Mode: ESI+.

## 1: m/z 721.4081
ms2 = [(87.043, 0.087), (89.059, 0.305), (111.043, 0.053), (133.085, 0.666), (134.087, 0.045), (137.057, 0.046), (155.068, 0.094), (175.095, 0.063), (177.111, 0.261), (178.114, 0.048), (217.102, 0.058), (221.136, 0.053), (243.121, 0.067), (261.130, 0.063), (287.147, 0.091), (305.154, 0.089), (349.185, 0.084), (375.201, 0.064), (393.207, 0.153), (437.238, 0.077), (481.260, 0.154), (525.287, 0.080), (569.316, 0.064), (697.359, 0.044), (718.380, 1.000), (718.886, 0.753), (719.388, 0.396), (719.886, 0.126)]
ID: Low-mass fragments fit 89.059 C4H9O2+, 87.043 C4H7O2+. Possible markers: 89.059 (polyethylene glycol unit). No confident formula. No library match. Retention 4.5 min.

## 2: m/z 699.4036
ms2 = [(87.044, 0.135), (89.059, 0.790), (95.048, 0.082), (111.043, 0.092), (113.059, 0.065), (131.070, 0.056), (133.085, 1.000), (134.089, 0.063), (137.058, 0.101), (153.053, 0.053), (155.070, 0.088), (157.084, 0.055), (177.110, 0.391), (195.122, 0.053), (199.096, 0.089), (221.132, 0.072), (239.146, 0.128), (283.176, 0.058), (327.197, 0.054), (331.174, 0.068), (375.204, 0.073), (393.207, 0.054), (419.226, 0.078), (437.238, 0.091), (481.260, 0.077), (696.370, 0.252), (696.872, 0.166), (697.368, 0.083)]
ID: Low-mass fragments fit 155.070 C8H11O3+, 153.053 C8H9O3+, 131.070 C6H11O3+, 113.059 C6H9O2+, 89.059 C4H9O2+, 87.044 C4H7O2+. Possible markers: 89.059 (polyethylene glycol unit). No confident formula. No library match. Retention 4.5 min.

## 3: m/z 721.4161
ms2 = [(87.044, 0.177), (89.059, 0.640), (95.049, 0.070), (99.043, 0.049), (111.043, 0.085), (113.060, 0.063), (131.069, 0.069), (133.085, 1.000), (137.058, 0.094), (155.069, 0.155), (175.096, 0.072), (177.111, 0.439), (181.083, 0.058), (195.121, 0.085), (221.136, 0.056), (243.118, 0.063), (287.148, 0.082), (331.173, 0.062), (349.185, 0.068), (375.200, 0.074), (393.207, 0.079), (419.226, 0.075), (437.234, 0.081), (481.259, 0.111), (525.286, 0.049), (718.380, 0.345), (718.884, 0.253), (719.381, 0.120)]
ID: Low-mass fragments fit 111.043 C6H7O2+, 95.049 C6H7O+, 89.059 C4H9O2+, 87.044 C4H7O2+. Possible markers: 89.059 (polyethylene glycol unit). No confident formula. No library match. Retention 4.5 min.

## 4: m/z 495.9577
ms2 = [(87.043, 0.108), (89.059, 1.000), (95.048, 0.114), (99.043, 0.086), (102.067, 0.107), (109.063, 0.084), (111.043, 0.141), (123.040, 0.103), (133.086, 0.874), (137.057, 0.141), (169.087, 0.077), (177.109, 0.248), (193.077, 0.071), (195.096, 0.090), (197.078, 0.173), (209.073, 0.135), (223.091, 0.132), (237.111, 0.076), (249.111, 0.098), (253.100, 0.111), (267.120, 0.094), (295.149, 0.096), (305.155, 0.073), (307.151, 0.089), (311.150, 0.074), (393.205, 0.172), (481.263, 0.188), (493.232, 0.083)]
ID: Low-mass fragments fit 89.059 C4H9O2+, 87.043 C4H7O2+. Possible markers: 89.059 (polyethylene glycol unit). No confident formula. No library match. Retention 4.6 min.

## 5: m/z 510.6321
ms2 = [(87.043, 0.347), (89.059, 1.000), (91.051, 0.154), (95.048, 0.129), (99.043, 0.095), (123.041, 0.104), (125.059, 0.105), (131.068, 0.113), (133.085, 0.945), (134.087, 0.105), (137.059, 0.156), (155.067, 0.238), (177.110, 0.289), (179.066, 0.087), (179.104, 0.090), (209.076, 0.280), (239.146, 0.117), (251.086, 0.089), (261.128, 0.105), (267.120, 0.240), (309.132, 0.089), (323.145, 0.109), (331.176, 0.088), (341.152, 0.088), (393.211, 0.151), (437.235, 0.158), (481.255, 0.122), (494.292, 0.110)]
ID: Low-mass fragments fit 125.059 C7H9O2+, 99.043 C5H7O2+, 89.059 C4H9O2+, 87.043 C4H7O2+. Possible markers: 89.059 (polyethylene glycol unit). No confident formula. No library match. Retention 4.6 min.

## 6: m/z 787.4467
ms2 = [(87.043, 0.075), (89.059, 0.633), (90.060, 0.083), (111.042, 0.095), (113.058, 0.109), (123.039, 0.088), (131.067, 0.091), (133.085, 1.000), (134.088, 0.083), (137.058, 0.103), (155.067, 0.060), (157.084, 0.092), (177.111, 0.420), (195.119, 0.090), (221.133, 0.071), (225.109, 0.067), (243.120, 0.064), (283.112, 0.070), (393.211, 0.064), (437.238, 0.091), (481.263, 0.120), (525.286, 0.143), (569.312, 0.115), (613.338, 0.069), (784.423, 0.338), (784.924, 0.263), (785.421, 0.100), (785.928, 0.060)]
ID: Low-mass fragments fit 89.059 C4H9O2+, 87.043 C4H7O2+. Possible markers: 89.059 (polyethylene glycol unit). No confident formula. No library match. Retention 4.6 min.

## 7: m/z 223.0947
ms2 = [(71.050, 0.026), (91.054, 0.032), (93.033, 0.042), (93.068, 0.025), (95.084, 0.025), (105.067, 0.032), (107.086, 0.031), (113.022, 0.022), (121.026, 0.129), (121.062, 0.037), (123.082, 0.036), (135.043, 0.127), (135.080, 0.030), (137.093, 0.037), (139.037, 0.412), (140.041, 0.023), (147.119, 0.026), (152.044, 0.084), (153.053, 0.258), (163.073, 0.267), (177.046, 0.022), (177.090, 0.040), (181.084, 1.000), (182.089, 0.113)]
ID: Composition C12H15O4+; not identified further. Likely class: Fatty Acyls. Retention 5.2 min.
Candidates for C12H16O5 [M+H-H2O]+, with the chance of each: CMPF, CCCc1oc(CCC(=O)O)c(C(=O)O)c1C (0.30); not listed (0.70)
Assigned peaks: 93.033 C6H5O+; 135.043 C8H7O2+; 139.037 C7H7O3+; 153.053 C8H9O3+; 163.073 C10H11O2+; 177.090 C11H13O2+

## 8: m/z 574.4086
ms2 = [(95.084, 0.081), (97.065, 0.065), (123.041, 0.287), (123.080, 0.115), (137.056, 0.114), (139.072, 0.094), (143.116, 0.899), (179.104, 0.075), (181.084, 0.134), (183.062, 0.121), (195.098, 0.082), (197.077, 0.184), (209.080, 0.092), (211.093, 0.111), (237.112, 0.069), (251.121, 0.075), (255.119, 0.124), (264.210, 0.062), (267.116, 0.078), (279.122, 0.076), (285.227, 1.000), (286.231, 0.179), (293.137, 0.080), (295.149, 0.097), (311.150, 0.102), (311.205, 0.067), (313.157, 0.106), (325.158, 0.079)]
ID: Low-mass fragments fit 95.084 C7H11+. No confident formula. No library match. Retention 5.7 min.

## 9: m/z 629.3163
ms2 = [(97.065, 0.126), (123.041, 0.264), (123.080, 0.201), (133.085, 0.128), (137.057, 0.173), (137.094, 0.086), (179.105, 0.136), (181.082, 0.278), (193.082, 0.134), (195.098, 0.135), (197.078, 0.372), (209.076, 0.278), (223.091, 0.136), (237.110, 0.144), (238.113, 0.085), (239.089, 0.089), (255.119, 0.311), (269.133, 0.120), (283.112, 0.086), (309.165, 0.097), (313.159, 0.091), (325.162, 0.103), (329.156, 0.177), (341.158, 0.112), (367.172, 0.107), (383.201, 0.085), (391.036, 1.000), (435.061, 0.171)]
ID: Low-mass fragments fit 133.085 C6H13O3+. No confident formula. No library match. Retention 6.7 min.

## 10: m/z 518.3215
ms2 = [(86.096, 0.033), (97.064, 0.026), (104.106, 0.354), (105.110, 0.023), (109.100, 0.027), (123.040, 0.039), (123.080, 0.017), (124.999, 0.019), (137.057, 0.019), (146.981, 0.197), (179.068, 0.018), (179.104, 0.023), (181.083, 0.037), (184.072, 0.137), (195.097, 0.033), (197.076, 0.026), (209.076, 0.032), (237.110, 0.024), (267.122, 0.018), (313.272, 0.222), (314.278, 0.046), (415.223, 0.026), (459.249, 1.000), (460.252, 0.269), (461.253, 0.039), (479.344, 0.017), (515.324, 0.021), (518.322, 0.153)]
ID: Composition C24H50NNaO7P+; not identified further. Retention 7.0 min.

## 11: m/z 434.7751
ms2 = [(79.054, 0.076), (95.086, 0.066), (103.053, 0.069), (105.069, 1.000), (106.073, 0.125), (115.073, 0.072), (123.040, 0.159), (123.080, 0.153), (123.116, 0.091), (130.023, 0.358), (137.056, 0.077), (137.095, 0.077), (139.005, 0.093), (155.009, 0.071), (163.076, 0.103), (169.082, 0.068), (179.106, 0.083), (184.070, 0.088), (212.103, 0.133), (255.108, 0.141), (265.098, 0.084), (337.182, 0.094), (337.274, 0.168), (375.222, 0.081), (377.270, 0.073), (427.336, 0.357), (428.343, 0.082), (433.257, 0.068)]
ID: Low-mass fragments fit 123.116 C9H15+, 105.069 C8H9+, 103.053 C8H7+, 79.054 C6H7+. No confident formula. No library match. Retention 7.2 min.

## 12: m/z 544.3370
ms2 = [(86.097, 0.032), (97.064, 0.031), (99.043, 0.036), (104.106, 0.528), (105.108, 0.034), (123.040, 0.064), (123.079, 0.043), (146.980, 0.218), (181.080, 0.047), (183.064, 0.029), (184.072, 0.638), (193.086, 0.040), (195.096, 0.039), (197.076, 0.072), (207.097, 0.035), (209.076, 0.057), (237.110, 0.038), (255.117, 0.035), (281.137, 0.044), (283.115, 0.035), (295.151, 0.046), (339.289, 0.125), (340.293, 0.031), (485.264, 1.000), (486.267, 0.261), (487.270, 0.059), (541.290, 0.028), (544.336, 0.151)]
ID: Composition C26H52NNaO7P+; not identified further. Likely class: Glycerophospholipids. Retention 7.2 min.
Assigned peaks: 104.106 C5H14NO+; 146.980 C2H5NaO4P+; 339.289 C24H37N+•; 544.336 C26H52NNaO7P+ (precursor)

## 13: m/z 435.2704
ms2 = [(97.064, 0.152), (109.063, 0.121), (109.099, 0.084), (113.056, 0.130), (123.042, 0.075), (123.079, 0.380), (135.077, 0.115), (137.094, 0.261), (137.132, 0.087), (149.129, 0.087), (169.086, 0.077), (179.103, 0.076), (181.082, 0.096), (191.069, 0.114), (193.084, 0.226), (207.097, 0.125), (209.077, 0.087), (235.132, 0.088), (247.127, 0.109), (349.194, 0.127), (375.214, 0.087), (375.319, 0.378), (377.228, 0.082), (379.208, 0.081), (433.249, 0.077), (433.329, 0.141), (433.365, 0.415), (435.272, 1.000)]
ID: Low-mass fragments fit 137.132 C10H17+, 109.099 C8H13+, 97.064 C6H9O+. No confident formula. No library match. Retention 8.8 min.

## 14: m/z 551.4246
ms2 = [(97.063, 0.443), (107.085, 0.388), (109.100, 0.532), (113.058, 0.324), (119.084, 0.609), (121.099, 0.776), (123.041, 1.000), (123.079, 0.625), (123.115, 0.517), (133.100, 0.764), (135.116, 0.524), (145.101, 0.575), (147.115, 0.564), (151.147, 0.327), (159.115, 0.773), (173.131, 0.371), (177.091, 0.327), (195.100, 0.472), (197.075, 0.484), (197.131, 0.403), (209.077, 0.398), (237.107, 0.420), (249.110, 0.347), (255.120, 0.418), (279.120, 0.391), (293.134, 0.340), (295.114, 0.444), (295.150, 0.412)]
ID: Ion formula probably C40H55O+. Retention 9.6 min.

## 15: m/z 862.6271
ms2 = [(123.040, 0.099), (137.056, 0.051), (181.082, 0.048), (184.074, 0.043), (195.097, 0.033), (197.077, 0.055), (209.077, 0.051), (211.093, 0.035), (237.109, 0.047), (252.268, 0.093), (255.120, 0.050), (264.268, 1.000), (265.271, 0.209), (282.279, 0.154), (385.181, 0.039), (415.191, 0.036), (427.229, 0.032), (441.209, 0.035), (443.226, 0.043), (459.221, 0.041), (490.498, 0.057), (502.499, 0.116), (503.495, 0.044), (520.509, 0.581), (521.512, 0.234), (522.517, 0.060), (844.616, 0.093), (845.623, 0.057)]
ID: Composition C46H88NO13+; not identified further. A better scan would help confirm this. Retention 10.0 min.

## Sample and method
Species named by the depositors: Homo sapiens
MS platform: maXis
Study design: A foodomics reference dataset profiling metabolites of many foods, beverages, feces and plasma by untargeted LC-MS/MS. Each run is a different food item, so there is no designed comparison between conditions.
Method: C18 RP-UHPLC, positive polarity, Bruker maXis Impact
Extract: ethanol
Dataset: CIAO C18-LC-MS/MS Positive Polarity
Keywords: fecal, plasma, food
MassIVE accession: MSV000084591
